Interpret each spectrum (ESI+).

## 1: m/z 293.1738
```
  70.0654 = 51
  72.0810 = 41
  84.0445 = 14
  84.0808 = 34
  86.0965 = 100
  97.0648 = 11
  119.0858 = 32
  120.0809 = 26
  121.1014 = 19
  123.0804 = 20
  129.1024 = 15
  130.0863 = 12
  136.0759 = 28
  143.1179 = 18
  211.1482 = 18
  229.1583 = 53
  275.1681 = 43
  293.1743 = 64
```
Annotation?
Losses from the precursor: CH2O2 + H2O to 229.1583. By mass alone: 121.1014 C9H13+, 120.0809 C8H10N+, 119.0858 C9H11+, 86.0965 C5H12N+, 84.0808 C5H10N+, 84.0445 C4H6NO+, 72.0810 C4H10N+, 70.0654 C4H8N+. It comes off at 114 s.

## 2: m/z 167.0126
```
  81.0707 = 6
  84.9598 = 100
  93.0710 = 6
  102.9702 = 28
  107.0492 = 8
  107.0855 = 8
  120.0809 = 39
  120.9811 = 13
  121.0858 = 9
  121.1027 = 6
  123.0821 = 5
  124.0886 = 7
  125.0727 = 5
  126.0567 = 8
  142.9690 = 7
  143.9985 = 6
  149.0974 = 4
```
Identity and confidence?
Likely inorganic or metal-containing ion. A better scan would help confirm this. Confidence 0.78. It comes off at 164 s.

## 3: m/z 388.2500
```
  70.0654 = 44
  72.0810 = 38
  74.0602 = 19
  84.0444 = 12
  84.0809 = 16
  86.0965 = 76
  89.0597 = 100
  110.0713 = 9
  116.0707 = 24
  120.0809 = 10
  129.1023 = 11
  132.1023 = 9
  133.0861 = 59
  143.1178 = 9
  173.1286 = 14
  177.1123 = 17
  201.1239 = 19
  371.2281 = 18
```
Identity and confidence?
By mass alone: 120.0809 C8H10N+, 116.0707 C5H10NO2+, 89.0597 C4H9O2+, 86.0965 C5H12N+, 84.0809 C5H10N+, 84.0444 C4H6NO+, 74.0602 C3H8NO+, 72.0810 C4H10N+, 70.0654 C4H8N+. It comes off at 123 s.

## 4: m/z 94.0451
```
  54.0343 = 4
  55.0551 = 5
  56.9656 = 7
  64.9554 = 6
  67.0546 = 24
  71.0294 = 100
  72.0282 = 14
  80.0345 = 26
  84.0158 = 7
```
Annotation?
No annotation. It comes off at 97 s.

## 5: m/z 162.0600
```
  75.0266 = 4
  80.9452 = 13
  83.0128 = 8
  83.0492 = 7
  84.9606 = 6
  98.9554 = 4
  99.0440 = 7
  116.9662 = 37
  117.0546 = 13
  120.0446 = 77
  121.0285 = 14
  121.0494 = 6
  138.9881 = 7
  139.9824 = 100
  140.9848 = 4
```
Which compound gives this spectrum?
Not annotated. It comes off at 90 s.

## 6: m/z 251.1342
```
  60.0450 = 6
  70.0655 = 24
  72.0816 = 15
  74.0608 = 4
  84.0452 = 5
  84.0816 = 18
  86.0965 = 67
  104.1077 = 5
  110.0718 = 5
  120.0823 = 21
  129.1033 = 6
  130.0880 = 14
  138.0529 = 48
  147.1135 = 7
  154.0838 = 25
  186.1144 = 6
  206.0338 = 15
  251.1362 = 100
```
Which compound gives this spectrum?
C11H20N2NaO3+; most likely C11H20N2O3 as [M+Na]+. No structure assigned. Confidence 0.70. It comes off at 72 s.
Peak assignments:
- m/z 60.0450 C2H6NO+
- m/z 70.0655 C4H8N+
- m/z 72.0816 C4H10N+
- m/z 74.0608 C3H8NO+
- m/z 84.0452 C4H6NO+
- m/z 84.0816 C5H10N+
- m/z 86.0965 C5H12N+
- m/z 104.1077 C5H14NO+
- m/z 129.1033 C6H13N2O+
- m/z 138.0529 C5H9NNaO2+
- m/z 154.0838 C6H13NNaO2+ (loss of C5H7NO)
- m/z 251.1362 C11H20N2NaO3+ precursor

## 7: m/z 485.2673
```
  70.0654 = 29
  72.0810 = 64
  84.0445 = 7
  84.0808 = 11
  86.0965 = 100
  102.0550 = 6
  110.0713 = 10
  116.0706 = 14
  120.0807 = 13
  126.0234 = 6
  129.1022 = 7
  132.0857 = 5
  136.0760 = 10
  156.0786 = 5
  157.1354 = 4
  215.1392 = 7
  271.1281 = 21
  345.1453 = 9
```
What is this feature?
By mass alone: 120.0807 C8H10N+, 116.0706 C5H10NO2+, 102.0550 C4H8NO2+, 86.0965 C5H12N+, 84.0808 C5H10N+, 84.0445 C4H6NO+, 72.0810 C4H10N+, 70.0654 C4H8N+. Formula candidates: C24H41N2O6S+ (94% of fragment height). It comes off at 157 s.

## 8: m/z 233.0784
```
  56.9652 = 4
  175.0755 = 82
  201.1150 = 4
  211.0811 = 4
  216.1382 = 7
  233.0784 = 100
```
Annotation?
Ion formula probably C11H14NaO4+. Another ion of the same compound would help confirm this. Confidence 0.76. It comes off at 179 s.
Peak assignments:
- m/z 175.0755 C11H11O2+ (loss of H3NaO2)
- m/z 233.0784 C11H14NaO4+ precursor

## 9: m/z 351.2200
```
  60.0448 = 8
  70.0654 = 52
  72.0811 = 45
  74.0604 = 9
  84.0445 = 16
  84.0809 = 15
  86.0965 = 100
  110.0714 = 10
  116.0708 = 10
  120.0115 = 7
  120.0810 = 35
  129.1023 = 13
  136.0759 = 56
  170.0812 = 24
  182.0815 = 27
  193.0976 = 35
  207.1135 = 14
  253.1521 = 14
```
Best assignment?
By mass alone: 120.0810 C8H10N+, 116.0708 C5H10NO2+, 86.0965 C5H12N+, 84.0809 C5H10N+, 84.0445 C4H6NO+, 74.0604 C3H8NO+, 72.0811 C4H10N+, 70.0654 C4H8N+, 60.0448 C2H6NO+. It comes off at 125 s.

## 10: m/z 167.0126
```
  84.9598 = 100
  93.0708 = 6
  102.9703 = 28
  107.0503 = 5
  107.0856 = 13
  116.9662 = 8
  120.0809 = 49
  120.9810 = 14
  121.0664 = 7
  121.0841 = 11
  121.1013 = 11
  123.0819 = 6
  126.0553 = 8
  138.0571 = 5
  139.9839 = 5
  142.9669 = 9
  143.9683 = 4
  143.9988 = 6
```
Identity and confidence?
Likely inorganic or metal-containing ion. A better scan would help confirm this. Confidence 0.78. It comes off at 118 s.

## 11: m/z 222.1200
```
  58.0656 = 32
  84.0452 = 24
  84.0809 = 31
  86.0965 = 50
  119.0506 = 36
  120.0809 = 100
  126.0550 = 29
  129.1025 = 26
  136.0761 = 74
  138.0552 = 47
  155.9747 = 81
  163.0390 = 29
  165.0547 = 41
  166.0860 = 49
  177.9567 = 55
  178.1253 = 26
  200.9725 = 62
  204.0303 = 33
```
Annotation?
By mass alone: 86.0965 C5H12N+, 84.0809 C5H10N+, 58.0656 C3H8N+. It comes off at 84 s.

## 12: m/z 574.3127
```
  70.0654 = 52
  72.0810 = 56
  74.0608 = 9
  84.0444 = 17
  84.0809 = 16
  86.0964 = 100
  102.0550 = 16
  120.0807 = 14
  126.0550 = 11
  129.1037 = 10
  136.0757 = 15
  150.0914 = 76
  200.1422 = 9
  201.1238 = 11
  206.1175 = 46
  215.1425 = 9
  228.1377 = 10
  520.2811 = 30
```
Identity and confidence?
Losses from the precursor: 3 H2O to 520.2811. By mass alone: 120.0807 C8H10N+, 102.0550 C4H8NO2+, 86.0964 C5H12N+, 84.0809 C5H10N+, 84.0444 C4H6NO+, 74.0608 C3H8NO+, 72.0810 C4H10N+, 70.0654 C4H8N+. Formula candidates: C28H49NO9P+ (90% of fragment height). It comes off at 146 s.

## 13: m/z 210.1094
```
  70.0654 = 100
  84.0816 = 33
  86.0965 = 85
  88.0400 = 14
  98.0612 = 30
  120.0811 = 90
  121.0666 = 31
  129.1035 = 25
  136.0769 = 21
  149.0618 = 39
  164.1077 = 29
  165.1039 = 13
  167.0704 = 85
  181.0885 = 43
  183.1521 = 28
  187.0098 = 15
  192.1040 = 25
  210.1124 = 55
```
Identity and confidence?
By mass alone: 98.0612 C5H8NO+, 88.0400 C3H6NO2+, 86.0965 C5H12N+, 84.0816 C5H10N+, 70.0654 C4H8N+. It comes off at 78 s.

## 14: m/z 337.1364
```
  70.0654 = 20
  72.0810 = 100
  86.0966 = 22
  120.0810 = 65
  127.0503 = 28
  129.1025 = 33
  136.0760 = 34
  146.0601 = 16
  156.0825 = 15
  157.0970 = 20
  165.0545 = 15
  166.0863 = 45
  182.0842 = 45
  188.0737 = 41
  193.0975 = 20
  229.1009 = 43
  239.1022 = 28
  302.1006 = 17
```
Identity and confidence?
Losses from the precursor: H2O + NH3 to 302.1006. By mass alone: 120.0810 C8H10N+, 86.0966 C5H12N+, 72.0810 C4H10N+, 70.0654 C4H8N+. It comes off at 79 s.

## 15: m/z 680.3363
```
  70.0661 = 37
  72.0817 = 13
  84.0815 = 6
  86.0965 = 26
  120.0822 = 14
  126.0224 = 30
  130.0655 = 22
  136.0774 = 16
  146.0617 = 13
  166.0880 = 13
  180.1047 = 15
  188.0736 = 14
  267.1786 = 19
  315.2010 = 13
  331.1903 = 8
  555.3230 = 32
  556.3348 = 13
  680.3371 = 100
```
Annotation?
By mass alone: 130.0655 C9H8N+, 86.0965 C5H12N+, 84.0815 C5H10N+, 72.0817 C4H10N+, 70.0661 C4H8N+. It comes off at 208 s.

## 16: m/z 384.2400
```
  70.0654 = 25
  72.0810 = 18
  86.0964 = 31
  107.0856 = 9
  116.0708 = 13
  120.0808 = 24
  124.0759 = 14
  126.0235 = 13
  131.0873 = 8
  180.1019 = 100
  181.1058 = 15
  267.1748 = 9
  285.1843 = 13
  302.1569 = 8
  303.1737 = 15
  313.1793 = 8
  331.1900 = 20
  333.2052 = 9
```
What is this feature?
Ion formula probably C20H34NO6+. Another ion of the same compound would help confirm this. Confidence 0.55. It comes off at 162 s.
Peak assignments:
- m/z 107.0856 C8H11+
- m/z 180.1019 C10H14NO2+
- m/z 267.1748 C19H23O+
- m/z 285.1843 C19H25O2+ (loss of CH9NO4)
- m/z 313.1793 C20H25O3+ (loss of H9NO3)
- m/z 331.1900 C20H27O4+ (loss of 2 H2O + NH3)

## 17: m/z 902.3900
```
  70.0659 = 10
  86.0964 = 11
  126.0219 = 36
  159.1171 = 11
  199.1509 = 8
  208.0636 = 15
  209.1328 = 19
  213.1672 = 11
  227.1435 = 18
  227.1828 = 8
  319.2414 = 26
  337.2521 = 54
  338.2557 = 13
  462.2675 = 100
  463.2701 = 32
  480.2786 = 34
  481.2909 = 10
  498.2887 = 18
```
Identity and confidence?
By mass alone: 159.1171 C12H15+, 86.0964 C5H12N+, 70.0659 C4H8N+. It comes off at 207 s.

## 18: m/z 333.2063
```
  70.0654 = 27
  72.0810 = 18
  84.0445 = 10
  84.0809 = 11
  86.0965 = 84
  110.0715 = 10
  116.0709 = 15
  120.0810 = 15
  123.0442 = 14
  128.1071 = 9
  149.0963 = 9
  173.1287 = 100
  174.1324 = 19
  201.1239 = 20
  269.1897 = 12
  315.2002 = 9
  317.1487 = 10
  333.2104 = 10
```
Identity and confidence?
Losses from the precursor: CH2O2 + H2O to 269.1897. By mass alone: 120.0810 C8H10N+, 116.0709 C5H10NO2+, 86.0965 C5H12N+, 84.0809 C5H10N+, 84.0445 C4H6NO+, 72.0810 C4H10N+, 70.0654 C4H8N+. It comes off at 128 s.

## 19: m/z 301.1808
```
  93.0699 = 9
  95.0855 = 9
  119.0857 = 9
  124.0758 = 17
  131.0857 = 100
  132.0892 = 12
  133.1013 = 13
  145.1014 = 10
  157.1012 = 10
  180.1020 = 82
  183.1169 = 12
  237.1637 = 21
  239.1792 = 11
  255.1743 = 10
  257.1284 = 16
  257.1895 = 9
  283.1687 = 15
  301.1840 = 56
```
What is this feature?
Losses from the precursor: H2O to 283.1687, CH2O2 + H2O to 237.1637. By mass alone: 157.1012 C12H13+, 145.1014 C11H13+, 133.1013 C10H13+, 131.0857 C10H11+, 119.0857 C9H11+, 95.0855 C7H11+, 93.0699 C7H9+. It comes off at 196 s.

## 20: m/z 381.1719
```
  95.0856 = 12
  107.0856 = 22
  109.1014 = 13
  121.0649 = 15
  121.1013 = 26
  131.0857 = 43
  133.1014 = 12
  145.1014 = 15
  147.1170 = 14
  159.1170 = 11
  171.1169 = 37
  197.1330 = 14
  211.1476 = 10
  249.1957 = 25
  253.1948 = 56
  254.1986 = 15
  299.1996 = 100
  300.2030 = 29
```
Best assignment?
By mass alone: 171.1169 C13H15+, 159.1170 C12H15+, 147.1170 C11H15+, 145.1014 C11H13+, 133.1014 C10H13+, 131.0857 C10H11+, 121.1013 C9H13+, 109.1014 C8H13+, 107.0856 C8H11+, 95.0856 C7H11+. Formula candidates: C20H29O5S+ (85% of fragment height). It comes off at 217 s.

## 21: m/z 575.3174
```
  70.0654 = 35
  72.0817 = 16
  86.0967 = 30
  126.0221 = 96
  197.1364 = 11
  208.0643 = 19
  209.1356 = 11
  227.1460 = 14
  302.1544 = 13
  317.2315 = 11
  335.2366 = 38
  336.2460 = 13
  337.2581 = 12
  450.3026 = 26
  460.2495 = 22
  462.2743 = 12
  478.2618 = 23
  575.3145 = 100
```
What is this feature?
By mass alone: 86.0967 C5H12N+, 72.0817 C4H10N+, 70.0654 C4H8N+. It comes off at 190 s.

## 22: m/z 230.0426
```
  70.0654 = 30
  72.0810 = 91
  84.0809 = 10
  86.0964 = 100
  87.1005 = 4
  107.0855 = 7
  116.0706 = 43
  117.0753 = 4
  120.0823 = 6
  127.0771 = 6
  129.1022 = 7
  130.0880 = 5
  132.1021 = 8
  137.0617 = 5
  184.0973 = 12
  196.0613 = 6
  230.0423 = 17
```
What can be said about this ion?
By mass alone: 116.0706 C5H10NO2+, 72.0810 C4H10N+, 70.0654 C4H8N+. Formula candidates: C5H13NO7P+ (55% of fragment height). It comes off at 99 s.

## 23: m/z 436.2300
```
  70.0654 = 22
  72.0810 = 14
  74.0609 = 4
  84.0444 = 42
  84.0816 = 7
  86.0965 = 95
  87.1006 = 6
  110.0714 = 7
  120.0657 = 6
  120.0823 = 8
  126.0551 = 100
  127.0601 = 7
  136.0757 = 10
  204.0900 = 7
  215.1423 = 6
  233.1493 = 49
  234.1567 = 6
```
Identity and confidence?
Ion formula probably C18H34N3O9+. Confidence 0.67. It comes off at 107 s.
Peak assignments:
- m/z 70.0654 C4H8N+
- m/z 72.0810 C4H10N+
- m/z 74.0609 C3H8NO+
- m/z 84.0444 C4H6NO+
- m/z 84.0816 C5H10N+
- m/z 86.0965 C5H12N+
- m/z 110.0714 C5H8N3+
- m/z 120.0657 C4H10NO3+
- m/z 126.0551 C6H8NO2+
- m/z 136.0757 C8H10NO+
- m/z 215.1423 C15H19O+
- m/z 233.1493 C10H21N2O4+

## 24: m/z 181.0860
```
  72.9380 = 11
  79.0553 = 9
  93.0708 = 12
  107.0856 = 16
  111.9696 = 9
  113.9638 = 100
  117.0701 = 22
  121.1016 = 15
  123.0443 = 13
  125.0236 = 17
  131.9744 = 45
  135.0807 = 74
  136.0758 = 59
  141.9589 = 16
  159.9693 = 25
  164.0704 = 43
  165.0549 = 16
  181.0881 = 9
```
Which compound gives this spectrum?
Ion formula C10H13O3+; adduct and structure open. Some main peaks are unassigned, so the spectrum may be mixed. It comes off at 157 s.

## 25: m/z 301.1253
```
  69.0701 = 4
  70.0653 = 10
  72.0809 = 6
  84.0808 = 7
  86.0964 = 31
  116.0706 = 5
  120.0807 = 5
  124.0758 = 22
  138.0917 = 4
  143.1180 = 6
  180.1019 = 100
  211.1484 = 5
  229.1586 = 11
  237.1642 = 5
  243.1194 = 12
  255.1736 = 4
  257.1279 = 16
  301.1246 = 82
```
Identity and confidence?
By mass alone: 120.0807 C8H10N+, 86.0964 C5H12N+, 84.0808 C5H10N+, 72.0809 C4H10N+, 70.0653 C4H8N+. It comes off at 151 s.

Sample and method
Organism or sample type: Mus musculus
Instrument: Q Exactive
Preparation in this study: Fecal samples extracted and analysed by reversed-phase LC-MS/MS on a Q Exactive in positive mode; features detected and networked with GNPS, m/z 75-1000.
This injection: medium: high-fat diet; time: age 14 weeks; health: obstructive sleep apnea model; material: feces; genotype: Ldlr knockout; treatment: intermittent hypoxia and hypercapnia; method: RPLC positive mode Q Exactive
Study: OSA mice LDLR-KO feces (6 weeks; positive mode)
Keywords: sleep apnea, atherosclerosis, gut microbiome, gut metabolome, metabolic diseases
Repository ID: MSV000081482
